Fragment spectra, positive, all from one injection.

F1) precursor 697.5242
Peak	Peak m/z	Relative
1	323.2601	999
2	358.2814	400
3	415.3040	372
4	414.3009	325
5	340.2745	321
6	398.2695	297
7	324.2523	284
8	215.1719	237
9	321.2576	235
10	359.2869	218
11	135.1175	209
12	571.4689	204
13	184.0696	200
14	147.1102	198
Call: Tentative composition C40H73O9+. Another ion of the same compound would help confirm this. (p = 0.60). RT = 797 s.
Peaks: m/z 571.4689 C37H63O4+; m/z 415.3040 C23H43O6+; m/z 323.2601 C20H35O3+; m/z 321.2576 C24H33+; m/z 135.1175 C10H15+

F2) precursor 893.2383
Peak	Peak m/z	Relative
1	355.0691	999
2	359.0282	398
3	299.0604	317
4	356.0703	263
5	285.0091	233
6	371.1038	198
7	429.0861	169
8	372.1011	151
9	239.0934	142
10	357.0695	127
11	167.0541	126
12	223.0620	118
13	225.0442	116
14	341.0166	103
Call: Likely siloxane background ion. (p = 0.95). RT = 859 s

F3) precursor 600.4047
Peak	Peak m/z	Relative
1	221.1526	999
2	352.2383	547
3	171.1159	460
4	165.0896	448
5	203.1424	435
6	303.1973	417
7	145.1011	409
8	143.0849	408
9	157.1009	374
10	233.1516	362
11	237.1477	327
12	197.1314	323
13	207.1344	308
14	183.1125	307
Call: Tentatively the lipid LPC 24:4 (C32H58NO7P, [M+H]+). This scan alone may not settle the call. (p = 0.69). RT = 527 s.
Peaks: m/z 303.1973 C19H27O3+; m/z 237.1477 C14H21O3+; m/z 233.1516 C15H21O2+; m/z 221.1526 C14H21O2+; m/z 203.1424 C14H19O+; m/z 183.1125 C7H20O3P+; m/z 171.1159 C13H15+; m/z 165.0896 C10H13O2+; m/z 157.1009 C12H13+; m/z 145.1011 C11H13+; m/z 143.0849 C11H11+

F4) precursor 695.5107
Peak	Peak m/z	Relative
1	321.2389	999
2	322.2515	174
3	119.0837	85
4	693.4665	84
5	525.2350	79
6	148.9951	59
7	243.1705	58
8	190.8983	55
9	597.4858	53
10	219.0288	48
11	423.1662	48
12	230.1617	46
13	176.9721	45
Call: Tentative composition C40H71O9+. Another ion of the same compound would help confirm this. (p = 0.64). RT = 802 s.
Peaks: m/z 597.4858 C39H65O4+ (loss of CH6O5); m/z 321.2389 C20H33O3+; m/z 219.0288 C11H7O5+; m/z 119.0837 C9H11+

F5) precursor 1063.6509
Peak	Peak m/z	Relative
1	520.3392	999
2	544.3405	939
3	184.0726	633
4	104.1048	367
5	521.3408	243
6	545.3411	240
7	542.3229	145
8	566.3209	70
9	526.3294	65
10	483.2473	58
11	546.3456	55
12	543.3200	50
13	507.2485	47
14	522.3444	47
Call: Tentative composition C52H100N2NaO14P2+. The selected precursor is its M+2 isotope peak. RT = 317 s

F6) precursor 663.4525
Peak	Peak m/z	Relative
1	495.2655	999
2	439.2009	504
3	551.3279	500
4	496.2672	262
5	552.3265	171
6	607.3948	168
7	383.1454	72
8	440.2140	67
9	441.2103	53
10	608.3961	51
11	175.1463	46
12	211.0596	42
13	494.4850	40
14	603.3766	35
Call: Likely Tris(2,4-di-tert-butylphenyl)phosphate, CC(C)(C)c1ccc(OP(=O)(Oc2ccc(C(C)(C)C)cc2C(C)(C)C)Oc2ccc(C(C)(C)C)cc2C(C)(C)C)c(C(C)(C)C)c1 (C42H63O4P, [M+H]+). (p = 0.83). RT = 808 s.
Peaks: m/z 607.3948 C38H56O4P+ (loss of C4H8); m/z 551.3279 C34H48O4P+; m/z 495.2655 C30H40O4P+; m/z 439.2009 C26H32O4P+; m/z 175.1463 C13H19+
Ranked candidates for C42H63O4P [M+H]+: Tris(2,4-di-tert-butylphenyl)phosphate, CC(C)(C)c1ccc(OP(=O)(Oc2ccc(C(C)(C)C)cc2C(C)(C)C)Oc2ccc(C(C)(C)C)cc2C(C)(C)C)c(C(C)(C)C)c1: 83%; none of these: 17%

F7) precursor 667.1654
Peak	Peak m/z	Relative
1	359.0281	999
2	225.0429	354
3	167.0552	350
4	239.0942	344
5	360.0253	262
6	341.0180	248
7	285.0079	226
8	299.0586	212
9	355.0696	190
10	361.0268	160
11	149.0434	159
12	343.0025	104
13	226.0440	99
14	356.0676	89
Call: Likely siloxane background ion. (p = 0.95). RT = 755 s

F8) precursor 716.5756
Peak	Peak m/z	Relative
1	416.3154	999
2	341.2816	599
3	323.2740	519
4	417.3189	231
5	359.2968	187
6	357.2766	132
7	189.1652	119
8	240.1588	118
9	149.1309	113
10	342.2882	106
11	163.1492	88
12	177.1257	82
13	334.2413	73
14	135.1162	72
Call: C44H78NO6+; most likely C44H77NO6 as [M+H]+. No structure assigned. (p = 0.78). RT = 803 s.
Peaks: m/z 416.3154 C26H42NO3+; m/z 359.2968 C24H39O2+; m/z 357.2766 C24H37O2+; m/z 341.2816 C24H37O+; m/z 334.2413 C20H32NO3+; m/z 323.2740 C24H35+; m/z 240.1588 C13H22NO3+; m/z 189.1652 C14H21+; m/z 177.1257 C12H17O+; m/z 163.1492 C12H19+; m/z 149.1309 C11H17+; m/z 135.1162 C10H15+
Ranked candidates for C44H77NO6 [M+H]+: CCCCCCC(O)CCCCCCCCCCC(=O)OC1CCC2(C)C(CCC3C2CCC2(C)C(C(C)CCC(=O)NCC(=O)O)CCC32)C1 (in silico): 17%; none of these: 83%

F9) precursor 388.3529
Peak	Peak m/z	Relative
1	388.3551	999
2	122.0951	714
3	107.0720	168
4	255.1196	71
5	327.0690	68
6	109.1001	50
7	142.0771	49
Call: Tentative composition C24H47NNaO+. Another ion of the same compound would help confirm this. (p = 0.85). RT = 772 s

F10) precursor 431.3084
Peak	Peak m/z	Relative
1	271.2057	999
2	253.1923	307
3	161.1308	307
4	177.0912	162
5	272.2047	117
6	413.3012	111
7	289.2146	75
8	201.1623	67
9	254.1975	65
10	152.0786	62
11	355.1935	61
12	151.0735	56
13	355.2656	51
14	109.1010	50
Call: C22H43N2O6+; most likely C22H42N2O6 as [M+H]+. No structure assigned. This scan alone may not settle the call. (p = 0.82). RT = 431 s.
Peaks: m/z 413.3012 C22H41N2O5+ (loss of H2O); m/z 271.2057 C19H27O+; m/z 201.1623 C15H21+; m/z 177.0912 C11H13O2+; m/z 161.1308 C12H17+; m/z 151.0735 C9H11O2+; m/z 109.1010 C8H13+
Ranked candidates for C22H42N2O6 [M+H]+: N-3-hydroxy-13-methyl-hexadecanoyl glycyl-serine, CC(C)CCCCCCCCCCCC(O)CC(=O)NCC(=O)NC(CO)C(=O)O: 24%; CCCCCCCCCCCCCCC(O)CC(=O)NCC(=O)NC(CO)C(=O)O (in silico): 4%; none of these: 72%

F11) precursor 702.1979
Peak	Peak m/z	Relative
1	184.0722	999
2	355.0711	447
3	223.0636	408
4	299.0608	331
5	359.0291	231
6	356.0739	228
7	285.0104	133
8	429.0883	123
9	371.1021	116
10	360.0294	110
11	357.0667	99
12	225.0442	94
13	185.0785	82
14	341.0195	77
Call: Likely siloxane background ion. (p = 0.95). RT = 753 s

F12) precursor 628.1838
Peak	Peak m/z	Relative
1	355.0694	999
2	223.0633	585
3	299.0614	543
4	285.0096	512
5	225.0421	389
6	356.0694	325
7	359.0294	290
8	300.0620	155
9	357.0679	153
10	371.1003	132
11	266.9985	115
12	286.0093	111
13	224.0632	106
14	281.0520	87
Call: Likely siloxane background ion. (p = 0.95). RT = 686 s

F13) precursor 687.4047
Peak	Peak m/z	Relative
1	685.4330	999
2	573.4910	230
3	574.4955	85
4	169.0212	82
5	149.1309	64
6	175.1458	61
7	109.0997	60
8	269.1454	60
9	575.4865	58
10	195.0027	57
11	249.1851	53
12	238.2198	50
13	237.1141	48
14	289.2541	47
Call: Tentative composition C44H56NaO5+. Another ion of the same compound would help confirm this. RT = 816 s

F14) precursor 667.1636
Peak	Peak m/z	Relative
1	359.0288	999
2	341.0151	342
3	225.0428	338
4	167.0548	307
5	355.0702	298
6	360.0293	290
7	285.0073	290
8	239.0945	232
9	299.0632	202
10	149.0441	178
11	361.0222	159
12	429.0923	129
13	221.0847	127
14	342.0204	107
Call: Likely siloxane background ion. (p = 0.95). RT = 755 s

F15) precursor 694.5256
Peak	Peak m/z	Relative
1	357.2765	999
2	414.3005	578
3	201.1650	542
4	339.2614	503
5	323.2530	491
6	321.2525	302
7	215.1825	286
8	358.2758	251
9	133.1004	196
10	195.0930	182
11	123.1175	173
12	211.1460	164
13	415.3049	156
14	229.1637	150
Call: Tentative composition C40H72NO8+. Another ion of the same compound would help confirm this. (p = 0.55). RT = 796 s.
Peaks: m/z 358.2758 C23H36NO2+; m/z 357.2765 C24H37O2+; m/z 211.1460 C16H19+; m/z 201.1650 C15H21+; m/z 133.1004 C10H13+; m/z 123.1175 C9H15+

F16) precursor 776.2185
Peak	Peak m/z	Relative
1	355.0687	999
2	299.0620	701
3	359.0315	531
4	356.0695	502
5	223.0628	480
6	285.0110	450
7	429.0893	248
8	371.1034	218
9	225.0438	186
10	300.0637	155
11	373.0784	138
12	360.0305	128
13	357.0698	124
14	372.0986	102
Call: Likely siloxane background ion. (p = 0.95). RT = 810 s

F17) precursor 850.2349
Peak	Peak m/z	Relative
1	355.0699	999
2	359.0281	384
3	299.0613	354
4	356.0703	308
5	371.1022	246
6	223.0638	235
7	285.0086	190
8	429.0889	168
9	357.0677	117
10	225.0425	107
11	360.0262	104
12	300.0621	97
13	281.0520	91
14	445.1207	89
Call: Likely siloxane background ion. (p = 0.95). RT = 858 s

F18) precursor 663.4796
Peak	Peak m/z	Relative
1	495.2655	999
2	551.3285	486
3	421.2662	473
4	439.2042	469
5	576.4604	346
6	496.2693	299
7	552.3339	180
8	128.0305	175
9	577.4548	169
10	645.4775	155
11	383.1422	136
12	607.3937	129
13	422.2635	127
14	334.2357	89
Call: Tentative composition C37H68NaO8+. The call may need more than this one scan. Some main peaks are unassigned, so the spectrum may be mixed. RT = 824 s

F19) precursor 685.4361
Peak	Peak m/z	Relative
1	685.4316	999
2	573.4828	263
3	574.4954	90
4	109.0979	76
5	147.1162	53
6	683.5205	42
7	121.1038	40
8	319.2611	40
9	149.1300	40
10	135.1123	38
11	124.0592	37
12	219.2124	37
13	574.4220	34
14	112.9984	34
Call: Ion formula C42H63NaO4P+; adduct and structure open. Another ion of the same compound would help confirm this. RT = 808 s

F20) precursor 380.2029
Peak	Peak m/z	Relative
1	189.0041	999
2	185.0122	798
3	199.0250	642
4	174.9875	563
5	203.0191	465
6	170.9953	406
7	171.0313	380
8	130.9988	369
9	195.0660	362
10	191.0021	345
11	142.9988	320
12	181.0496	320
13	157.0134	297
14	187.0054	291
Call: Likely metal adduct ion. (p = 0.68). RT = 611 s

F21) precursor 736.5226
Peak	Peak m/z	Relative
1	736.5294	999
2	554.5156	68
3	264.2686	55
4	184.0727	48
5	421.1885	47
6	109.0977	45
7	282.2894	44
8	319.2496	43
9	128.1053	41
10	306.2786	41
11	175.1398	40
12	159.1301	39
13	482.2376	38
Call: Tentative composition C42H75NO7P+. This scan alone may not settle the call. (p = 0.67). RT = 739 s.
Peaks: m/z 736.5294 precursor; m/z 554.5156 C34H68NO4+; m/z 306.2786 C20H36NO+; m/z 264.2686 C18H34N+; m/z 184.0727 C5H15NO4P+; m/z 128.1053 C7H14NO+

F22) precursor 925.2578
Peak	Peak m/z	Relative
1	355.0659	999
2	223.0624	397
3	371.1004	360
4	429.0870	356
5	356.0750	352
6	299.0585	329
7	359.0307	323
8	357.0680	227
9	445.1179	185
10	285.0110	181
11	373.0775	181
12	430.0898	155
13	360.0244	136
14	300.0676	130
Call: Likely siloxane background ion. (p = 0.95). RT = 904 s

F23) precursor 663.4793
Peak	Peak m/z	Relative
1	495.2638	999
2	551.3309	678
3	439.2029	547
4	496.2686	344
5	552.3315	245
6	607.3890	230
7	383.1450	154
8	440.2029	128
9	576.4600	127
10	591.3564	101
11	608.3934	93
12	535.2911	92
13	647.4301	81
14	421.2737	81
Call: Tentative composition C37H68NaO8+. The call may need more than this one scan. Some main peaks are unassigned, so the spectrum may be mixed. RT = 819 s

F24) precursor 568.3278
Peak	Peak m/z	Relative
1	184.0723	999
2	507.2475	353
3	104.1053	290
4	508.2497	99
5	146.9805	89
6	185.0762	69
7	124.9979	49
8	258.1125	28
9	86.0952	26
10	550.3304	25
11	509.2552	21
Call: Tentatively the lipid PC 18:1;O2 (C26H50NO10P, [M+H]+). This scan alone may not settle the call. (p = 0.79). RT = 317 s.
Peaks: m/z 184.0723 C5H15NO4P+; m/z 124.9979 C2H6O4P+; m/z 104.1053 C5H14NO+

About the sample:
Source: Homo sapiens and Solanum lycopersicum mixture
MS platform: maXis
Material: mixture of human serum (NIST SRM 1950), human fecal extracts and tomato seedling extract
Serum percent: 50
Extract: 70/30 methanol/water, SPE Oasis HLB
Project: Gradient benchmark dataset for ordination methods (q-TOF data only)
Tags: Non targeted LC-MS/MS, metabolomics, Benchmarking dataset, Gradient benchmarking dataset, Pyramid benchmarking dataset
